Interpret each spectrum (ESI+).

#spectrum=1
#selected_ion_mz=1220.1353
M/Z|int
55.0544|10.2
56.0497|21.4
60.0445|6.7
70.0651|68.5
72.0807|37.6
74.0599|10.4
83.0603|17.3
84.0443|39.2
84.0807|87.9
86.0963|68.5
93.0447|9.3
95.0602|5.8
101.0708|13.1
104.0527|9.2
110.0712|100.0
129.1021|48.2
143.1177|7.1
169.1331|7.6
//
Small ions: 110.0712 C5H8N3+, 86.0963 C5H12N+, 84.0807 C5H10N+. Retention 251 s.

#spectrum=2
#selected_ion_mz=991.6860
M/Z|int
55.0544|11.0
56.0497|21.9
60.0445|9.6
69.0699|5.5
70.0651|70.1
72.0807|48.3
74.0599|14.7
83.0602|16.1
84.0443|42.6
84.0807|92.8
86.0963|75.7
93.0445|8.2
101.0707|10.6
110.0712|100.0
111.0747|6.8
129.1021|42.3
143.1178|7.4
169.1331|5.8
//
Small ions: 110.0712 C5H8N3+, 86.0963 C5H12N+, 84.0807 C5H10N+. Retention 251 s.

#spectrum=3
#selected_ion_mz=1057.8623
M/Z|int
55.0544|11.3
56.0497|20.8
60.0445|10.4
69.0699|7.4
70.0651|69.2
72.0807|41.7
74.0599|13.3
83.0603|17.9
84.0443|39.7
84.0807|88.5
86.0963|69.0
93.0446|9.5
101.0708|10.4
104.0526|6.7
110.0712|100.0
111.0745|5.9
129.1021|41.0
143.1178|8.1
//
Small ions: 110.0712 C5H8N3+, 84.0807 C5H10N+, 70.0651 C4H8N+. Retention 252 s.

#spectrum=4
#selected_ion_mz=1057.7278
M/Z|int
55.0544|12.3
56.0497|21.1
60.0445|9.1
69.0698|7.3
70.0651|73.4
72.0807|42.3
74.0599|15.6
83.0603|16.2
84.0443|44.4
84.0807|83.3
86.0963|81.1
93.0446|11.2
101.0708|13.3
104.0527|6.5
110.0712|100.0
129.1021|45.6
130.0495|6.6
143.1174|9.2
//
Small ions: 110.0712 C5H8N3+, 86.0963 C5H12N+, 84.0807 C5H10N+. Retention 252 s.

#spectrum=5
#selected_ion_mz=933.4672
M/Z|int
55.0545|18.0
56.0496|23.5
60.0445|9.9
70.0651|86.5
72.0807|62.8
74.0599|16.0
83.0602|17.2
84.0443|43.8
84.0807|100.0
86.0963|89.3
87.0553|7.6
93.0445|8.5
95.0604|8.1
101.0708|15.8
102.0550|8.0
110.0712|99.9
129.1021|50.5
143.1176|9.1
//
Small ions: 110.0712 C5H8N3+, 86.0963 C5H12N+, 84.0807 C5H10N+. Retention 252 s.

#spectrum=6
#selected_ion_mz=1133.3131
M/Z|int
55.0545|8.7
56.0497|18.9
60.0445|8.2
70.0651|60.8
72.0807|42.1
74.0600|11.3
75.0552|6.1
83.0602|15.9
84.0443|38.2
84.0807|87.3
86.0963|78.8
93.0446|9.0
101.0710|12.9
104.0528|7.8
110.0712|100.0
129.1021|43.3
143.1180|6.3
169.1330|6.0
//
Small ions: 110.0712 C5H8N3+, 86.0963 C5H12N+, 84.0807 C5H10N+. Retention 252 s.

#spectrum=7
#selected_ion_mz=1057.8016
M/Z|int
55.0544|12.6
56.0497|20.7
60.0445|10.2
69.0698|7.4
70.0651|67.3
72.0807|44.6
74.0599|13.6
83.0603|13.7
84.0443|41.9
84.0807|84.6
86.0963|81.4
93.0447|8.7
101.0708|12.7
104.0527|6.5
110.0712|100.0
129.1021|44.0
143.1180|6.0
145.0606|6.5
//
Small ions: 110.0712 C5H8N3+, 86.0963 C5H12N+, 84.0807 C5H10N+. Retention 254 s.

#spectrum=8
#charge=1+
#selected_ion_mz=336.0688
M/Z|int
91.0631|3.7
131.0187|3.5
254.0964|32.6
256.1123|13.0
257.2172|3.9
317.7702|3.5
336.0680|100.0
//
Precursor loses SO3 to 256.1123. Best ion formula, uncertain: C19H14NO3S+. A better scan would help confirm this. (p = 0.70). Retention 256 s.
Structure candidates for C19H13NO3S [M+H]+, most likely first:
  0.24 3-benzo[b]quinolizin-5-ium-11-ylbenzenesulfonic acid, O=S(=O)([O-])c1cccc(-c2c3ccccc3c[n+]3ccccc23)c1
  0.08 2-phenanthridin-6-ylbenzenesulfonic acid, O=S(=O)(O)c1ccccc1-c1nc2ccccc2c2ccccc12
  0.68 something else

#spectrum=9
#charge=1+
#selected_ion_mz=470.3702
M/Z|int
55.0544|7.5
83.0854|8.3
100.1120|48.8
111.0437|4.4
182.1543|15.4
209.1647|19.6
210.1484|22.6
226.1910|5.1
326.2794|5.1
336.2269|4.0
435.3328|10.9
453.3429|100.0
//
Precursor loses NH3 to 453.3429, H2O + NH3 to 435.3328. [M+NH4]+ of C24H44N4O4; best candidate, uncertain: O=C1CCCCC(=O)NCCCCCCNC(=O)CCCCC(=O)NCCCCCCN1. Class: Lactams. (p = 0.67). Retention 257 s.
Structure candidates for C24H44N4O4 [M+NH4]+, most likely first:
  0.67 O=C1CCCCC(=O)NCCCCCCNC(=O)CCCCC(=O)NCCCCCCN1
  0.33 something else

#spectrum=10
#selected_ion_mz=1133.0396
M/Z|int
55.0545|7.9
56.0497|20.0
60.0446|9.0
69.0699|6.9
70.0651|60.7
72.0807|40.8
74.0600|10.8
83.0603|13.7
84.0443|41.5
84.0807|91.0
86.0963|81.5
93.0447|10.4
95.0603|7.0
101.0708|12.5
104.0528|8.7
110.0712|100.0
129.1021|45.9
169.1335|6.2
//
Small ions: 110.0712 C5H8N3+, 86.0963 C5H12N+, 84.0807 C5H10N+. Retention 258 s.

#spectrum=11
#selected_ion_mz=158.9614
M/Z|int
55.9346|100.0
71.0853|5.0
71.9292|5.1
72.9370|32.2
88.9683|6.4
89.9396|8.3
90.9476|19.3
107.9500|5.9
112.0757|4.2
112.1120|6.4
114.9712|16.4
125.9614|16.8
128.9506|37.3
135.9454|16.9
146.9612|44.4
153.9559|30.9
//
Reads as inorganic or metal-containing ion. (p = 0.80). Retention 259 s.

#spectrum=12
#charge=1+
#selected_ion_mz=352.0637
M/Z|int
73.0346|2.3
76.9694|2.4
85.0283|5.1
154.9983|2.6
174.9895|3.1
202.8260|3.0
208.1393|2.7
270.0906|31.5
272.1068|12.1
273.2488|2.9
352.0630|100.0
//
Precursor loses SO3 to 272.1068. Main product ions: 272.1068 C19H14NO+, 270.0906 C19H12NO+. Best ion formula, uncertain: C19H14NO4S+. (p = 0.72). Retention 260 s.
Structure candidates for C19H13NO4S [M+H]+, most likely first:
  0.09 O=C1Nc2ccc(S(=O)(=O)O)cc2C1=Cc1ccc2ccccc2c1
  0.03 2-(3-iminoxanthen-9-yl)benzenesulfonic acid, N=c1ccc2c(-c3ccccc3S(=O)(=O)O)c3ccccc3oc-2c1
  0.88 something else

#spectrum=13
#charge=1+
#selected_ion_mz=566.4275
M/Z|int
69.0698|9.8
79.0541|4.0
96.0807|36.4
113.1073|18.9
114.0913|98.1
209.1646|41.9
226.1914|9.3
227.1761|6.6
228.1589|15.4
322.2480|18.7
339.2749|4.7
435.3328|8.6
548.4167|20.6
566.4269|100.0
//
Precursor loses H2O to 548.4167. Assigned ions: 209.1646 C12H21N2O+, 114.0913 C6H12NO+, 96.0807 C6H10N+. [M+H]+ of C30H55N5O5; best candidate, uncertain: O=C1CCCCCNC(=O)CCCCCNC(=O)CCCCCNC(=O)CCCCCNC(=O)CCCCCN1. (p = 0.57). Retention 262 s.
Structure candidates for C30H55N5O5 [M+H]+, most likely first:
  0.57 O=C1CCCCCNC(=O)CCCCCNC(=O)CCCCCNC(=O)CCCCCNC(=O)CCCCCN1
  0.43 something else

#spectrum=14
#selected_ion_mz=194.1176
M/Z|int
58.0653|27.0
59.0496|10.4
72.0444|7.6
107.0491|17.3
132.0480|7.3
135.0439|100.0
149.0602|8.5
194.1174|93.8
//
Precursor loses C3H9N to 135.0439. Assigned ions: 135.0439 C8H7O2+, 58.0653 C3H8N+. [M]+ of C11H16NO2; best candidate, uncertain: (4-carboxyphenyl)methyl-trimethylazanium, C[N+](C)(C)Cc1ccc(C(=O)O)cc1. (p = 0.55). Retention 262 s.
Structure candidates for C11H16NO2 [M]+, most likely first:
  0.55 (4-carboxyphenyl)methyl-trimethylazanium, C[N+](C)(C)Cc1ccc(C(=O)O)cc1
  0.06 (3-carboxyphenyl)methyl-trimethylazanium, C[N+](C)(C)Cc1cccc(C(=O)O)c1
  0.39 something else

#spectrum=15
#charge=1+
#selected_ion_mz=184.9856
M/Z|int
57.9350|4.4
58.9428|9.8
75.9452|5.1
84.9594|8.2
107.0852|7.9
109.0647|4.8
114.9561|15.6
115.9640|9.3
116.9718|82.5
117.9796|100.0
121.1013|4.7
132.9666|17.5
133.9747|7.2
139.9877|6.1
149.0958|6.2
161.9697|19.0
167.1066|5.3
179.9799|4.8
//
Reads as inorganic or metal-containing ion. (p = 0.80). Retention 263 s.

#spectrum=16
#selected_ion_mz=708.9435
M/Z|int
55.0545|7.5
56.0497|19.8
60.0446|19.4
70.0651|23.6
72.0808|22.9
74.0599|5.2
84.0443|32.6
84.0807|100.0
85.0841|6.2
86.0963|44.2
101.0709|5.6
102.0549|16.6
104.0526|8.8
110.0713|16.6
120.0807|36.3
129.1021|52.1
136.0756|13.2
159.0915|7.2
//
Small ions: 129.1021 C6H13N2O+, 86.0963 C5H12N+, 84.0807 C5H10N+. Retention 264 s.

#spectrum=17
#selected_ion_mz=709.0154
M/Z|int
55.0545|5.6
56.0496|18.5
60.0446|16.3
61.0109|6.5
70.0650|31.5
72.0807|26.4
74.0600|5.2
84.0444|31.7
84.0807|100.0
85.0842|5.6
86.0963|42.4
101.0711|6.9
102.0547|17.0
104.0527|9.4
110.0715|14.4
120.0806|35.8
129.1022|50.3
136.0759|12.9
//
Small ions: 129.1022 C6H13N2O+, 86.0963 C5H12N+, 84.0807 C5H10N+. Retention 266 s.

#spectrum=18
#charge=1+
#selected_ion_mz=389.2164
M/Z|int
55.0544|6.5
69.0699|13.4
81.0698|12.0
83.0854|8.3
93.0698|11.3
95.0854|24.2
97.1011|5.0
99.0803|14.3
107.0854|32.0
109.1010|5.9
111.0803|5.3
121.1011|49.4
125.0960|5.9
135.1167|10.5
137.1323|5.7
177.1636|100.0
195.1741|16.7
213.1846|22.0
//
Precursor loses C6H8O6 to 213.1846. Peaks explained: 213.1846 C13H25O2+, 195.1741 C13H23O+, 177.1636 C13H21+, 121.1011 C9H13+, 107.0854 C8H11+, 95.0854 C7H11+. Likely formula C19H32O8 ([M+H]+, ion C19H33O8+). (p = 0.86). Retention 268 s.

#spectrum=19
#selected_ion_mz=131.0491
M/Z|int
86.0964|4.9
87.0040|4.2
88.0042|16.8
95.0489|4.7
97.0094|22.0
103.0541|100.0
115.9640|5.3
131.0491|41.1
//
Precursor loses CO to 103.0541. [M+H-H2O]+ of C9H8O2; best candidate, uncertain: Cinnamic acid, O=C(O)C=Cc1ccccc1. (p = 0.68). Retention 270 s.
Structure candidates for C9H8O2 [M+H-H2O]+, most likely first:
  0.68 Cinnamic acid, O=C(O)C=Cc1ccccc1
  0.32 something else

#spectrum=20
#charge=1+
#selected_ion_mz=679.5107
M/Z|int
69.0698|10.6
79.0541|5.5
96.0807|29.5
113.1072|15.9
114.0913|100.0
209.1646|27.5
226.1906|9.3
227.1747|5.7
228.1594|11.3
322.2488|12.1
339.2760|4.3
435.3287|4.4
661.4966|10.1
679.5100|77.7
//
Fragments: 209.1646 C12H21N2O+, 114.0913 C6H12NO+, 113.1072 C6H13N2+, 96.0807 C6H10N+. Likely O=C1CCCCCNC(=O)CCCCCNC(=O)CCCCCNC(=O)CCCCCNC(=O)CCCCCNC(=O)CCCCCN1 (C36H66N6O6, [M+H]+). Class: Lactams. (p = 0.73). Retention 270 s.
Structure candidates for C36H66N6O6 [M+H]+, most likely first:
  0.73 O=C1CCCCCNC(=O)CCCCCNC(=O)CCCCCNC(=O)CCCCCNC(=O)CCCCCNC(=O)CCCCCN1
  0.27 something else

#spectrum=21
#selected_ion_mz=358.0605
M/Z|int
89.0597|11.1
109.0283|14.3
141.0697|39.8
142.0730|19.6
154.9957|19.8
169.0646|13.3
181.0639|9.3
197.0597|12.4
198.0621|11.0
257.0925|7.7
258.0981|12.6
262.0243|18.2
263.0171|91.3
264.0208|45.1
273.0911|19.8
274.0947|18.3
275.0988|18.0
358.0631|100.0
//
Reads as metal adduct ion. (p = 0.66). Retention 272 s.

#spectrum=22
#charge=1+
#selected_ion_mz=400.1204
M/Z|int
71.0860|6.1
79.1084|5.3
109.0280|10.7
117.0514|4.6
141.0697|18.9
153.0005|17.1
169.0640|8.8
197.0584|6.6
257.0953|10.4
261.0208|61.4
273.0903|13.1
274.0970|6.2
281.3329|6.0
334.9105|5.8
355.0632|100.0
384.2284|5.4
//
Precursor loses C2H7N to 355.0632. Main product ions: 355.0632 C19H15O5S+, 261.0208 C13H9O4S+. Best ion formula, uncertain: C21H22NO5S+. (p = 0.77). Retention 273 s.

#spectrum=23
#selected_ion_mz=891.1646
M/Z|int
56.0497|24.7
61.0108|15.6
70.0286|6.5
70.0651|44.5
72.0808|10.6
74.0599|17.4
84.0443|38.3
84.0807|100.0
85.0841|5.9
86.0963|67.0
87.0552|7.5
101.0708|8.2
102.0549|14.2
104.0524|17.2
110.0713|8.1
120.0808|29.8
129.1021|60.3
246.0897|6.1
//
Small ions: 129.1021 C6H13N2O+, 86.0963 C5H12N+, 84.0807 C5H10N+. Retention 273 s.

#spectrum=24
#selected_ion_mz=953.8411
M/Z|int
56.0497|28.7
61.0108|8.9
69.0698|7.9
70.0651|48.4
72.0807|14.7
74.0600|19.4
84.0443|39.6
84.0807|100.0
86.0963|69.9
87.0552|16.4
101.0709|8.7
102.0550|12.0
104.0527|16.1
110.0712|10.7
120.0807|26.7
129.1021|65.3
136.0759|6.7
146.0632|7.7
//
Small ions: 129.1021 C6H13N2O+, 86.0963 C5H12N+, 84.0807 C5H10N+. Retention 274 s.

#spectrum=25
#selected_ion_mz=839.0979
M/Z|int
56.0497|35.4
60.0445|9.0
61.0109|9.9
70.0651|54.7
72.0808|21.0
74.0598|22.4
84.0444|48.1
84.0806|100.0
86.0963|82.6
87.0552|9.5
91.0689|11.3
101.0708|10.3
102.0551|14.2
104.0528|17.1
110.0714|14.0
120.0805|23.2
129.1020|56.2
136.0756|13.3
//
Small ions: 129.1020 C6H13N2O+, 86.0963 C5H12N+, 84.0806 C5H10N+. Retention 274 s.

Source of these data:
Organism: Mus musculus
Acquired on: Q Exactive
Material: gallbladder
Extract: 70% methanol
Genotype: wild type
Title: BAAT knockout mouse metabolome
Accession: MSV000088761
